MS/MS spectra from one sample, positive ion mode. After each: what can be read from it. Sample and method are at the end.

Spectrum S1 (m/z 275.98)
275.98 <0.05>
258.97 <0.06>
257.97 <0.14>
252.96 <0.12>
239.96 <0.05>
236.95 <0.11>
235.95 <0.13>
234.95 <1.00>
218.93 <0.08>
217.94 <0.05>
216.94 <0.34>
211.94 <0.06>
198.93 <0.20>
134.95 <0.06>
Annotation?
Likely inorganic or metal-containing ion. tR 23.6 min.

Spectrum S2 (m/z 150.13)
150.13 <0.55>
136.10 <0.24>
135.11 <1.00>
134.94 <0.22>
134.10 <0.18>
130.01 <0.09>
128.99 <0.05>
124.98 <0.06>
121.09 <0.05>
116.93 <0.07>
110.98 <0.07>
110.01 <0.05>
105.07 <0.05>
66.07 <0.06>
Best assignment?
Best ion formula, uncertain: C10H16N+. A better scan would help confirm this. tR 24.1 min.

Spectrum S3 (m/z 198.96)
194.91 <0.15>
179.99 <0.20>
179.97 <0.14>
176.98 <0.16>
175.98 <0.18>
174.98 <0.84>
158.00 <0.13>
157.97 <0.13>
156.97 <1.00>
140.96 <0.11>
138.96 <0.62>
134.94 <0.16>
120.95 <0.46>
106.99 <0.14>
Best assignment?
Likely inorganic or metal-containing ion. tR 24.1 min.

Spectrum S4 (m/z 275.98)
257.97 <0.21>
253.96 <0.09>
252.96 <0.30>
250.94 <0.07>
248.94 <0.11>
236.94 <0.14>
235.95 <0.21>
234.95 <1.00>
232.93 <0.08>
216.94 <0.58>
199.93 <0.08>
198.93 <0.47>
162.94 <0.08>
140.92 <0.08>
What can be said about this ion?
Likely inorganic or metal-containing ion. tR 24.2 min.

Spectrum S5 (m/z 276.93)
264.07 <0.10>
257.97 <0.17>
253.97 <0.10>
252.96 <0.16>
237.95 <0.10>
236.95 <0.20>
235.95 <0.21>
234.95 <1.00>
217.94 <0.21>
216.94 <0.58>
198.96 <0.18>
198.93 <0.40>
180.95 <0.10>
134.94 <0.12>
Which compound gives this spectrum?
Likely inorganic or metal-containing ion. tR 24.4 min.

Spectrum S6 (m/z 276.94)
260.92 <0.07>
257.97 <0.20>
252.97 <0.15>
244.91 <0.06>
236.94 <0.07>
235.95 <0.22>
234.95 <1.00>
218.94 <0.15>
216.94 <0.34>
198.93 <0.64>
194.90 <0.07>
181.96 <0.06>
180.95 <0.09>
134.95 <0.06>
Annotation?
Likely inorganic or metal-containing ion. A better scan would help confirm this. tR 24.4 min.

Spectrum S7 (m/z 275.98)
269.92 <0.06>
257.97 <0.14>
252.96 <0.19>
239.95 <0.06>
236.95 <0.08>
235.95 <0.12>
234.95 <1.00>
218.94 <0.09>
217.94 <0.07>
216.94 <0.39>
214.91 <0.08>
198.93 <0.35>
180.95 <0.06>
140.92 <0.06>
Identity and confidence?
Likely inorganic or metal-containing ion. tR 25.1 min.

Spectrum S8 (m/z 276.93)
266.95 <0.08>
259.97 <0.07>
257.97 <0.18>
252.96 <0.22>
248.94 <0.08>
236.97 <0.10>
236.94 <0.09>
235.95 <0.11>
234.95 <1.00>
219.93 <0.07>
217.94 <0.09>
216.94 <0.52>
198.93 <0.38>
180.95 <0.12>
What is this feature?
Likely inorganic or metal-containing ion. tR 25.3 min.

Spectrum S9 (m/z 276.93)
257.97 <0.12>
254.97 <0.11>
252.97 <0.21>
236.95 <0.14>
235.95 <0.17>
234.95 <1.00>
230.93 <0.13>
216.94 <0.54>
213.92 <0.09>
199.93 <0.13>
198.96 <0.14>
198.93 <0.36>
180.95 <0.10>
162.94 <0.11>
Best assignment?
Likely inorganic or metal-containing ion. tR 25.9 min.

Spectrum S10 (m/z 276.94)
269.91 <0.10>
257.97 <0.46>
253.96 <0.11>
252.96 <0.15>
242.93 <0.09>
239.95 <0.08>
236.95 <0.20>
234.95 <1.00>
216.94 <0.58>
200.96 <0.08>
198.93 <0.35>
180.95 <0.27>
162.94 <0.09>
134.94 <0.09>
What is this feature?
Likely inorganic or metal-containing ion. A better scan would help confirm this. tR 26.0 min.

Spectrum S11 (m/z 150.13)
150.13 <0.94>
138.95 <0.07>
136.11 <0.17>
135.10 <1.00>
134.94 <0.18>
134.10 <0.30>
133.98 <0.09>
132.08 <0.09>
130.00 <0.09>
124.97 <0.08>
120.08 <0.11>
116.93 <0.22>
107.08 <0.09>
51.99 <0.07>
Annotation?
Best ion formula, uncertain: C10H16N+. A better scan would help confirm this. tR 26.7 min.

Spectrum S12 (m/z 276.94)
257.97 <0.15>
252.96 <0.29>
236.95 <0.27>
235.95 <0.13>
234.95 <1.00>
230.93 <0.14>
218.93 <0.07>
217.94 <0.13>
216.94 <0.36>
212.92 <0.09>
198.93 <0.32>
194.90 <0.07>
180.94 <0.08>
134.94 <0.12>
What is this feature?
Likely inorganic or metal-containing ion. tR 27.1 min.

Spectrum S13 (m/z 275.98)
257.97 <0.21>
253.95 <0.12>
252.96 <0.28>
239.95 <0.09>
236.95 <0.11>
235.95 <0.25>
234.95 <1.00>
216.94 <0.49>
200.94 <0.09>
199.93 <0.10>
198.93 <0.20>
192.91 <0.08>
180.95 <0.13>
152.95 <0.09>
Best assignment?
Likely inorganic or metal-containing ion. tR 27.4 min.

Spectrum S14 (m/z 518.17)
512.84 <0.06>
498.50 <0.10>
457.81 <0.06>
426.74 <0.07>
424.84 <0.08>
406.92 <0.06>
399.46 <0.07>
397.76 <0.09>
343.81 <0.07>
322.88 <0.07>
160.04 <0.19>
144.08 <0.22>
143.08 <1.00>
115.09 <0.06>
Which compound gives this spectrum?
[M+H]+ of C23H27N5O7S; a weak lead is piperacillin, CCN1CCN(C(=O)NC(C(=O)NC2C(=O)N3C2SC(C)(C)C3C(=O)O)c2ccccc2)C(=O)C1=O or something close to it. Likely class: Carboxylic acids and derivatives. tR 27.7 min.
Candidates for C23H27N5O7S [M+H]+, with the chance of each: piperacillin, CCN1CCN(C(=O)NC(C(=O)NC2C(=O)N3C2SC(C)(C)C3C(=O)O)c2ccccc2)C(=O)C1=O: 58%; other: 42%

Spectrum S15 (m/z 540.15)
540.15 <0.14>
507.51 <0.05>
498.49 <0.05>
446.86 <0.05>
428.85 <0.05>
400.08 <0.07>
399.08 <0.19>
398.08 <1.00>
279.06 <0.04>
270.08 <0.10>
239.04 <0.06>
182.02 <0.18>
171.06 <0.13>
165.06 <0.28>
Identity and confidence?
[M+Na]+ of C23H27N5O7S; a weak lead is piperacillin, CCN1CCN(C(=O)NC(C(=O)NC2C(=O)N3C2SC(C)(C)C3C(=O)O)c2ccccc2)C(=O)C1=O or something close to it. tR 27.8 min.
Candidates for C23H27N5O7S [M+Na]+, with the chance of each: piperacillin, CCN1CCN(C(=O)NC(C(=O)NC2C(=O)N3C2SC(C)(C)C3C(=O)O)c2ccccc2)C(=O)C1=O: 52%; other: 48%

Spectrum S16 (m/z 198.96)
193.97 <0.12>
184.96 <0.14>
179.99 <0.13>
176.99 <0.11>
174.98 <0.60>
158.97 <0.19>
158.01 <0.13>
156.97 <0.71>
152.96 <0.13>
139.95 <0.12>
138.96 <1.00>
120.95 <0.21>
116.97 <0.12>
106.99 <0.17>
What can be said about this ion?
Likely inorganic or metal-containing ion. tR 27.9 min.

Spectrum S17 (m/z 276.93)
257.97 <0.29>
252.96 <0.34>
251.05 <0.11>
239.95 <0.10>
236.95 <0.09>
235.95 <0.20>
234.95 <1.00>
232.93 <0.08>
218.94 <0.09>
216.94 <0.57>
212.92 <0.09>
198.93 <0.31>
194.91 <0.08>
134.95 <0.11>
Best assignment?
Likely inorganic or metal-containing ion. tR 28.1 min.

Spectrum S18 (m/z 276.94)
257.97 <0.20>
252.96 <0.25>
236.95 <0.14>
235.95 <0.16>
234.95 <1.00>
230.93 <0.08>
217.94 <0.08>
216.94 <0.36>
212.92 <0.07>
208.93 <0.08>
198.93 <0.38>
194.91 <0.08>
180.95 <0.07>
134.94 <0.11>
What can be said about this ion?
Likely inorganic or metal-containing ion. tR 28.6 min.

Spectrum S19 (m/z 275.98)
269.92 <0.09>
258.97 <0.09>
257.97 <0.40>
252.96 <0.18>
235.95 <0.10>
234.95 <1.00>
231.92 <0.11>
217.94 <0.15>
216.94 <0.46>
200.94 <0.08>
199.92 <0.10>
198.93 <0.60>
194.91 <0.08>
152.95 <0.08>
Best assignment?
Likely inorganic or metal-containing ion. tR 28.8 min.

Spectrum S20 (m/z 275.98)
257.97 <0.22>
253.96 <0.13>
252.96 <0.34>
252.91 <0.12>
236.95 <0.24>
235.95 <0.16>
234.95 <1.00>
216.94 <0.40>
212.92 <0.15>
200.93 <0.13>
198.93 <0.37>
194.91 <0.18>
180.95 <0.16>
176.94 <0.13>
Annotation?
Likely inorganic or metal-containing ion. tR 29.3 min.

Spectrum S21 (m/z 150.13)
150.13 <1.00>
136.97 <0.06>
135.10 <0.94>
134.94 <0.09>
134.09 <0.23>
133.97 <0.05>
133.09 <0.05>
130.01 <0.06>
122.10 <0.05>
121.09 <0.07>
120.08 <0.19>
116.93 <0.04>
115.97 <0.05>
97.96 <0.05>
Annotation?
Best ion formula, uncertain: C10H16N+. tR 29.3 min.

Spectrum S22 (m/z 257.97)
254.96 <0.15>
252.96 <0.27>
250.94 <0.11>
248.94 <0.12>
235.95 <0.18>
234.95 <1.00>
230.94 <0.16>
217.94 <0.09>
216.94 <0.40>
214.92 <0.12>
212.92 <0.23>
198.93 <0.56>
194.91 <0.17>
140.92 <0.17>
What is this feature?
Likely inorganic or metal-containing ion. tR 30.0 min.

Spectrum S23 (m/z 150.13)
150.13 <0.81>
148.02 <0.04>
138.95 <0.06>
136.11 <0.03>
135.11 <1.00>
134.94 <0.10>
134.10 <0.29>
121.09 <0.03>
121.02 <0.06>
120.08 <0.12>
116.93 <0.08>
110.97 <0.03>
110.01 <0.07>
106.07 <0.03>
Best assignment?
Best ion formula, uncertain: C10H16N+. tR 30.4 min.

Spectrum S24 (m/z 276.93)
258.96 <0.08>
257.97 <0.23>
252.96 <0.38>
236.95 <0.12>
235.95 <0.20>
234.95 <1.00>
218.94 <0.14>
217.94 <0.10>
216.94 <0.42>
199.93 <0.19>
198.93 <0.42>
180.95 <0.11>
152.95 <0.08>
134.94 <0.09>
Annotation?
Likely inorganic or metal-containing ion. tR 30.6 min.

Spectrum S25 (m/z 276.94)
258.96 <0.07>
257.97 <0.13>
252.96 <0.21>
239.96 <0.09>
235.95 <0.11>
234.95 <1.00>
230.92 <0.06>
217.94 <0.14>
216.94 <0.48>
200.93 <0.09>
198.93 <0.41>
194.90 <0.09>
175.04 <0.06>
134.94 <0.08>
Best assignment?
Likely inorganic or metal-containing ion. tR 30.8 min.

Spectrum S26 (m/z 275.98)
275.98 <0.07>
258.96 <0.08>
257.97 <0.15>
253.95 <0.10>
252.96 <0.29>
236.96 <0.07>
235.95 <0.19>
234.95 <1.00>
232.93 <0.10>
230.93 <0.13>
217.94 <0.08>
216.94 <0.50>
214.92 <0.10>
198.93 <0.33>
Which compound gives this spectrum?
Likely inorganic or metal-containing ion. tR 31.6 min.

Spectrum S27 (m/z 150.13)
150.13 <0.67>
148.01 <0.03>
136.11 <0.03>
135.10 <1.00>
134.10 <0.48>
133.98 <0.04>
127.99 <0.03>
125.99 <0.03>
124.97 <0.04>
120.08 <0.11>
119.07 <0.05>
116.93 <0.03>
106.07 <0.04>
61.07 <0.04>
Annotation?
Ion formula C10H16N+; adduct and structure open. Likely class: Pyridines and derivatives. A better scan would help confirm this. tR 32.0 min.

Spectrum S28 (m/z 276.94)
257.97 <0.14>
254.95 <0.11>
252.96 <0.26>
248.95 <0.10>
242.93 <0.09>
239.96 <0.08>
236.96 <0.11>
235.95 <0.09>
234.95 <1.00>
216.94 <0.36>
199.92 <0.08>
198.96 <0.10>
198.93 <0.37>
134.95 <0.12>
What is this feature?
Likely inorganic or metal-containing ion. tR 32.1 min.

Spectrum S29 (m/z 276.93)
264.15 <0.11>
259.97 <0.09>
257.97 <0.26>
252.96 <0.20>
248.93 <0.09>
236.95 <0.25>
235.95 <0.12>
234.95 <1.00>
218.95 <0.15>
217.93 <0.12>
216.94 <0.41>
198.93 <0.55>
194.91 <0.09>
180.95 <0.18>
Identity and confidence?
Likely inorganic or metal-containing ion. tR 32.5 min.

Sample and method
Sample origin: Homo sapiens
Acquired on: maXis
Study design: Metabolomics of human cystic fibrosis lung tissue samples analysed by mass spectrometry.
Sample metadata: method: maXis instrument; clinical group: cystic fibrosis; material: lung tissue
Title: CysticFibrosis LungTissue
